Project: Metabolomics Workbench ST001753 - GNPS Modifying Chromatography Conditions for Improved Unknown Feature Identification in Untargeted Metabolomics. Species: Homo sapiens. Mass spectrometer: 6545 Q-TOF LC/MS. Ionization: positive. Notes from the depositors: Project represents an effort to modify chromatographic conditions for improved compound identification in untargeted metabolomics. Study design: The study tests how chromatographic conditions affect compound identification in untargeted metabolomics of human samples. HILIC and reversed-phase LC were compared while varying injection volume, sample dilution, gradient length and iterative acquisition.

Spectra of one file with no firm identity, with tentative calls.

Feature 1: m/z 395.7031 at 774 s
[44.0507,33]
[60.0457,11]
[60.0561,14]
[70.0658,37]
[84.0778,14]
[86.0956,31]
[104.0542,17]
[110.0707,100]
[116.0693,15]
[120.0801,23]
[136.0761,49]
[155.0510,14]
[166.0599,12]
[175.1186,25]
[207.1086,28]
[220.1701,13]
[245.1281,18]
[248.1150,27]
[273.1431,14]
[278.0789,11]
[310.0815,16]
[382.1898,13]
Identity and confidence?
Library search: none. Formula: undetermined. Small ions: 136.0761 C8H10NO+, 120.0801 C8H10N+, 116.0693 C5H10NO2+, 86.0956 C5H12N+, 70.0658 C4H8N+. Often a marker: 136.0761 (tyrosine immonium), 120.0801 (phenylalanine immonium), 86.0956 (leucine or isoleucine immonium); isomers are possible.

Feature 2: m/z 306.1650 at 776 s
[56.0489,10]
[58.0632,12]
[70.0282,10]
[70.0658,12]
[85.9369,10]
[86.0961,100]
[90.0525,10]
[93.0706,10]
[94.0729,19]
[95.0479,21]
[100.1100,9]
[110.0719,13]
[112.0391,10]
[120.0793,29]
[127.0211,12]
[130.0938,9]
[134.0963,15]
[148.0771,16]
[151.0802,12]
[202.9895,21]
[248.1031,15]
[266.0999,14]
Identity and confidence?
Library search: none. Formula: undetermined. Small ions: 134.0963 C9H12N+, 112.0391 C5H6NO2+, 93.0706 C7H9+, 86.0961 C5H12N+, 70.0658 C4H8N+, 70.0282 C3H4NO+, 56.0489 C3H6N+. Often a marker: 86.0961 (leucine or isoleucine immonium); isomers are possible.

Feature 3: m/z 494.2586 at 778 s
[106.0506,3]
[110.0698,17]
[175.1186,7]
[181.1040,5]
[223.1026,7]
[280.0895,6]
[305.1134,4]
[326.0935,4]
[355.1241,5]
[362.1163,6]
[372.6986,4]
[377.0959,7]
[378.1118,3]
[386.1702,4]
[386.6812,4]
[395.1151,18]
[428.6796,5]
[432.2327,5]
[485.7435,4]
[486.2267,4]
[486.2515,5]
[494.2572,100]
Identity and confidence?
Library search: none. Formula: undetermined. Small ions: 106.0506 C3H8NO3+.

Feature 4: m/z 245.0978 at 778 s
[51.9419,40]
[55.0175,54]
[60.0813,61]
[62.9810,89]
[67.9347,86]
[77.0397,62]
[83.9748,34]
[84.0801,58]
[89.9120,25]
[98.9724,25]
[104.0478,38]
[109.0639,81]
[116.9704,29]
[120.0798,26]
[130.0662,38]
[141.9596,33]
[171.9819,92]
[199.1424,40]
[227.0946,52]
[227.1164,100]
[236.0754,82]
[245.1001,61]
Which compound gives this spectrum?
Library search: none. Formula: undetermined. Small ions: 60.0813 C3H10N+, 55.0175 C3H3O+.

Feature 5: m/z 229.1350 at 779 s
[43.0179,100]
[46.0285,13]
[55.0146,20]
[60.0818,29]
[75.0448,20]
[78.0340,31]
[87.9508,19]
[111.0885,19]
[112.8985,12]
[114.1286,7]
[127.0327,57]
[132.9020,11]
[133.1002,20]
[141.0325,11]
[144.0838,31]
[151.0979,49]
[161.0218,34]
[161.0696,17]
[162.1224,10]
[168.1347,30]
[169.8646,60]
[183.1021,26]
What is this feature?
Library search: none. Formula: undetermined. Small ions: 162.1224 C6H16N3O2+, 78.0340 C5H4N+, 60.0818 C3H10N+, 43.0179 C2H3O+.

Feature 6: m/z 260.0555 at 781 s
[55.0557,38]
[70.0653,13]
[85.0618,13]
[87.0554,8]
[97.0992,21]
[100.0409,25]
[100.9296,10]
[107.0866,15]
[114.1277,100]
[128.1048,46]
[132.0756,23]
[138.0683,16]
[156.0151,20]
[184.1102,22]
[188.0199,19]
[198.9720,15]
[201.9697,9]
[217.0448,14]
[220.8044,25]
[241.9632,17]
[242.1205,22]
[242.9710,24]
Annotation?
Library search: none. Formula: undetermined. Small ions: 87.0554 C3H7N2O+.

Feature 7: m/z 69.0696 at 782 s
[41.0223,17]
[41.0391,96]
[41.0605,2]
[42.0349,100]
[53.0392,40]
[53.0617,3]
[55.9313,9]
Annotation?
The ion is C5H9+. Confidence 0.99.
Fragment ions: m/z 41.0391 C3H5+ loss of C2H4; m/z 53.0392 C4H5+ loss of CH4

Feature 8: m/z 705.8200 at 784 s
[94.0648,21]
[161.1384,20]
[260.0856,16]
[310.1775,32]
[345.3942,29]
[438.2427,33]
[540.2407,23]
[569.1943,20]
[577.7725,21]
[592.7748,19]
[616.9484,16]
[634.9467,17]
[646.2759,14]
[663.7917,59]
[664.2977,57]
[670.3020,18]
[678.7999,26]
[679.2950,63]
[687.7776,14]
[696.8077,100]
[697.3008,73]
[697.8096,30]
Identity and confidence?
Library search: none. Formula: undetermined. Small ions: 161.1384 C6H17N4O+, 94.0648 C6H8N+.

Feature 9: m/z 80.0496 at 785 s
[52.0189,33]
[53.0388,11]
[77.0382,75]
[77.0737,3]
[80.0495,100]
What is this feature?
Likely formula C5H5N ([M+H]+, ion C5H6N+).

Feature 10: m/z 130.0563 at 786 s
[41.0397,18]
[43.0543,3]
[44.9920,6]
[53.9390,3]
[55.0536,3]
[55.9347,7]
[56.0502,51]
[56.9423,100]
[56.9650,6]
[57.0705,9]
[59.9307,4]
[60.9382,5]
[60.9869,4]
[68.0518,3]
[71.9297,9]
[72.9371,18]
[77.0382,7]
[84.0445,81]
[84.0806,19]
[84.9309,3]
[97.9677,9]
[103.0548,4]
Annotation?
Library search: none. Formula: undetermined. Small ions: 84.0806 C5H10N+, 57.0705 C4H9+, 56.0502 C3H6N+. Often a marker: 84.0806 (lysine or pipecolate immonium); isomers are possible.

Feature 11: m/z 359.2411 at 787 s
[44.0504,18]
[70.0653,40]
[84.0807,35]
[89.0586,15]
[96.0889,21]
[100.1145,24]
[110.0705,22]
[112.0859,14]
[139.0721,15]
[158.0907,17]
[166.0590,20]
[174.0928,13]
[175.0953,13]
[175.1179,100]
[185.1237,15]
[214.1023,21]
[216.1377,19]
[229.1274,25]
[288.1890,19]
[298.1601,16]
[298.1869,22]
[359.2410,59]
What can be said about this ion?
Ion formula probably C15H31N6O4+. This spectrum alone may not be enough to confirm it. Confidence 0.66.
Fragment ions: m/z 44.0504 C2H6N+; m/z 70.0653 C4H8N+; m/z 84.0807 C5H10N+; m/z 110.0705 C5H8N3+; m/z 112.0859 C5H10N3+; m/z 175.0953 C8H15O4+ loss of C7H16N6; m/z 175.1179 C6H15N4O2+ loss of C9H16N2O2; m/z 298.1869 C13H24N5O3+ loss of C2H7NO; m/z 359.2410 C15H31N6O4+ precursor

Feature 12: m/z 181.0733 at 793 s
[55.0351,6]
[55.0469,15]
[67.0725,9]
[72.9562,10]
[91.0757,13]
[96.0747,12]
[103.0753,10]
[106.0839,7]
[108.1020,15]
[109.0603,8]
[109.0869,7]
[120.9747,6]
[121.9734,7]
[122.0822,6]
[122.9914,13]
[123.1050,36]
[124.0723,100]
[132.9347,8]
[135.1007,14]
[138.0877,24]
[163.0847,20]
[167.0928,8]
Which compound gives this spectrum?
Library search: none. Formula: undetermined. Small ions: 91.0757 C4H11O2+.

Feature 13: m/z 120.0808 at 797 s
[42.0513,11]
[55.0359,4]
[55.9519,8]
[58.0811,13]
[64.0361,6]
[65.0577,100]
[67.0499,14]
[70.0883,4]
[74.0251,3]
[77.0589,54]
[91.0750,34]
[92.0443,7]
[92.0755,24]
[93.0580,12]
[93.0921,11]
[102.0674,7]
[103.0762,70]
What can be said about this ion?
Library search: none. Formula: undetermined. Small ions: 103.0762 C5H11O2+.

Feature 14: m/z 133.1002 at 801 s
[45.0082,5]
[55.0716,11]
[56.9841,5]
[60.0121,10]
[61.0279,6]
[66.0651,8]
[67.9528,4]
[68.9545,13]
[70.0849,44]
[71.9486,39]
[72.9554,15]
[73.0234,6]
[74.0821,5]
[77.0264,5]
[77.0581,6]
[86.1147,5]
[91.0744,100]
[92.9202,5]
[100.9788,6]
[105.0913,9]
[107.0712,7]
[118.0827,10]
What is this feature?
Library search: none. Formula: undetermined.

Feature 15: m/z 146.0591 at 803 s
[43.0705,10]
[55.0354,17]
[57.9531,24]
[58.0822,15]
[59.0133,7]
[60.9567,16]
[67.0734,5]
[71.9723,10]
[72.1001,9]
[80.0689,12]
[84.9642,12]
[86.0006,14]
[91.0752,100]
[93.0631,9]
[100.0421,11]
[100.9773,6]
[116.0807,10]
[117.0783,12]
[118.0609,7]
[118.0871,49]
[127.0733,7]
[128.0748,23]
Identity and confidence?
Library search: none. Formula: undetermined.

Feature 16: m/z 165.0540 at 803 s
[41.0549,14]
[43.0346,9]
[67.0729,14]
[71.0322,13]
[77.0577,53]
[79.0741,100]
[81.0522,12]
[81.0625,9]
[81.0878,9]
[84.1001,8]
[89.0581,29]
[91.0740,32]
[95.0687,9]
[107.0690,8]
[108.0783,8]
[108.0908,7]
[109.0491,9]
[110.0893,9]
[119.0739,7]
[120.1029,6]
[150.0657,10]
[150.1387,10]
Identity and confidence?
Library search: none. Formula: undetermined.

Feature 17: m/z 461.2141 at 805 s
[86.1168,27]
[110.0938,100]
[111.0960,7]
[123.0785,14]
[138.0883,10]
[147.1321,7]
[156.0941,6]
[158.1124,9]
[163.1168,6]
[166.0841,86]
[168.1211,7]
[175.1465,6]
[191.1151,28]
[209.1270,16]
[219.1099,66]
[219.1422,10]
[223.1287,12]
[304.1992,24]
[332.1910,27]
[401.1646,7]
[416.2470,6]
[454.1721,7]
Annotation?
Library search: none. Formula: undetermined.

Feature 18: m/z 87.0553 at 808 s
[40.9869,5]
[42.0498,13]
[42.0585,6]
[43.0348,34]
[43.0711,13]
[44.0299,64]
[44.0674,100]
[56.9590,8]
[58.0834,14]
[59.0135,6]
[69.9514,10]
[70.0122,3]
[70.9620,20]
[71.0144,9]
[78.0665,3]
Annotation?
Ion formula probably C3H7N2O+. Some main peaks are unassigned, so the spectrum may be mixed.

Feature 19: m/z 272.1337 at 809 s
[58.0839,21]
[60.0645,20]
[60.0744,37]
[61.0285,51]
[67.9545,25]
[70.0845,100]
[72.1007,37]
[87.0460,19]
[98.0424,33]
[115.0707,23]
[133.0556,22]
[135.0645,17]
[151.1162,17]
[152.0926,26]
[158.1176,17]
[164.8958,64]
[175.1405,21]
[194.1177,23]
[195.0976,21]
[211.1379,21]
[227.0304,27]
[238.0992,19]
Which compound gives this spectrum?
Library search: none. Formula: undetermined. Small ions: 61.0285 C2H5O2+.

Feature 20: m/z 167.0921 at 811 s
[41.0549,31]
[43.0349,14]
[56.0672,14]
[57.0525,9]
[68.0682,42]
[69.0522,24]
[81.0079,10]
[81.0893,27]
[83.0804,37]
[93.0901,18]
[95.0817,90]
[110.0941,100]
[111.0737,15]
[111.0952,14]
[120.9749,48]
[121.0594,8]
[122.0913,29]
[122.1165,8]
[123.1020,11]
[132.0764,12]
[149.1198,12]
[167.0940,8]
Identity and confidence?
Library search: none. Formula: undetermined. Mass differences fit CO2 to 123.1020.

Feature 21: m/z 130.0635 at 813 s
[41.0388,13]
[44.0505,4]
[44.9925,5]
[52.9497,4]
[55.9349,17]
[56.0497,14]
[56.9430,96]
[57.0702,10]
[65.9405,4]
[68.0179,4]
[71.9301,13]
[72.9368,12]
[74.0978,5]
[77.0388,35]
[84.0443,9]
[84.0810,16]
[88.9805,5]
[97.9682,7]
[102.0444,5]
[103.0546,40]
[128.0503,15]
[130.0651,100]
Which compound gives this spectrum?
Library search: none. Formula: undetermined. Small ions: 103.0546 C8H7+, 77.0388 C6H5+, 57.0702 C4H9+, 56.0497 C3H6N+, 41.0388 C3H5+.

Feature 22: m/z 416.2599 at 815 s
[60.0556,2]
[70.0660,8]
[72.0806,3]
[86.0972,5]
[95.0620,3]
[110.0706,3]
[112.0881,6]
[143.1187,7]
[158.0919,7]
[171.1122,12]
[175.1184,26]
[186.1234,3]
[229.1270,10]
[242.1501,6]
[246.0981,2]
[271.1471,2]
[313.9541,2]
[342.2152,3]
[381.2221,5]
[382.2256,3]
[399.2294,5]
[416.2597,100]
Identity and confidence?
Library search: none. Formula: undetermined. Mass differences fit H2O + NH3 to 381.2221. Small ions: 143.1187 C7H15N2O+, 86.0972 C5H12N+, 72.0806 C4H10N+, 70.0660 C4H8N+. Often a marker: 86.0972 (leucine or isoleucine immonium), 70.0660 (proline immonium); isomers are possible.
